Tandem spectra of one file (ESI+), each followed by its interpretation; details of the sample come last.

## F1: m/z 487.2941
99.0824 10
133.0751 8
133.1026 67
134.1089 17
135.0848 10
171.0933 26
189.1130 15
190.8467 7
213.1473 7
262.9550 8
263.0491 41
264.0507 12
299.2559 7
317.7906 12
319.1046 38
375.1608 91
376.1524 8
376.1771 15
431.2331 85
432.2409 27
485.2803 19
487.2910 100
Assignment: Best ion formula, uncertain: C29H44O4P+. A better scan would help confirm this. Eluted at 6.9 min.

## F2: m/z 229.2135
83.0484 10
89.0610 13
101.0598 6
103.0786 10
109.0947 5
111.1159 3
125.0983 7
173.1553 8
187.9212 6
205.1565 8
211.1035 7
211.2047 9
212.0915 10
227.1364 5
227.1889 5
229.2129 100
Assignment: The ion is C14H29O2+. A better scan would help confirm this. Eluted at 7.0 min.

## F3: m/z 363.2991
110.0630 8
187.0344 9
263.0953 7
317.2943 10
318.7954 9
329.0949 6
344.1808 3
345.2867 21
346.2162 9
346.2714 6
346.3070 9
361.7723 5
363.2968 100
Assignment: Best ion formula, uncertain: C22H39N2O2+. Eluted at 7.0 min.

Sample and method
Organism or sample type: Staphylococcus pasteuri
MS platform: maXis
Sample metadata: setting: healthy human skin isolate; medium: Tryptic Soy Broth; material: bacterial culture supernatant extract; extract: methanol
Study: Staphylococcus healthy skin isolates
MassIVE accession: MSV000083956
